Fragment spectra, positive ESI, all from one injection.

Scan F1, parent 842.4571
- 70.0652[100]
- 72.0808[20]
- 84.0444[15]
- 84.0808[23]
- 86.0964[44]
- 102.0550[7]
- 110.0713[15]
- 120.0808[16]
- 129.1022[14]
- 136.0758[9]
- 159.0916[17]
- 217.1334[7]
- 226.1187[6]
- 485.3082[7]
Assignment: By mass alone: 159.0916 C10H11N2+, 136.0758 C8H10NO+, 129.1022 C6H13N2O+, 120.0808 C8H10N+, 110.0713 C5H8N3+, 102.0550 C4H8NO2+, 86.0964 C5H12N+, 84.0808 C5H10N+, 84.0444 C4H6NO+, 72.0808 C4H10N+, 70.0652 C4H8N+. Commonly read as 159.0916 (tryptophan immonium), 120.0808 (phenylalanine immonium), 86.0964 (leucine or isoleucine immonium), though other structures fit. No formula scored well. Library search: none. Retention 2.4 min.

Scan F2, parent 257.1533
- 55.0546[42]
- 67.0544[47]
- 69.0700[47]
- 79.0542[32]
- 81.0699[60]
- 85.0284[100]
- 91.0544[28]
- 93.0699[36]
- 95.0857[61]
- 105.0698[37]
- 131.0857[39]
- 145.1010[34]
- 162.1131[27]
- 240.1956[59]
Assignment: By mass alone: 145.1010 C11H13+, 131.0857 C10H11+, 105.0698 C8H9+, 95.0857 C7H11+, 93.0699 C7H9+, 91.0544 C7H7+, 85.0284 C4H5O2+, 81.0699 C6H9+, 79.0542 C6H7+, 69.0700 C5H9+, 67.0544 C5H7+, 55.0546 C4H7+. Commonly read as 91.0544 (benzyl or tropylium), though other structures fit. No formula scored well. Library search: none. Retention 2.6 min.

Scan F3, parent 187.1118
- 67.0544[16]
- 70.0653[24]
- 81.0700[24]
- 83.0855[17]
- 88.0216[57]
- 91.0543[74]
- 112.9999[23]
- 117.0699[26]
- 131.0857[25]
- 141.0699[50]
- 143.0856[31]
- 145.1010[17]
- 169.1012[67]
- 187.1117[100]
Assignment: Losses from the precursor: H2O to 169.1012, C2H2O to 145.1010, C2H6O to 141.0699. By mass alone: 169.1012 C13H13+, 145.1010 C11H13+, 143.0856 C11H11+, 141.0699 C11H9+, 131.0857 C10H11+, 117.0699 C9H9+, 91.0543 C7H7+, 81.0700 C6H9+, 67.0544 C5H7+. Commonly read as 91.0543 (benzyl or tropylium), though other structures fit. No formula scored well. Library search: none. Retention 2.6 min.

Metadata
Organism: Mus musculus
MS platform: Q Exactive
Preparation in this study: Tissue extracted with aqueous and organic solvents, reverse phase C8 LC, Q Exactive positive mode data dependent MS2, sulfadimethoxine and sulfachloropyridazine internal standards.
Run details: material: small intestine tissue; time: 89 days post infection; setting: ileum; treatment: Trypanosoma cruzi infection; health: Chagas disease; distance from anus: 10 cm; method: C8 reverse phase, positive mode, Q Exactive ddMS2
Title: Mice GIMap Small-Intestine Positive
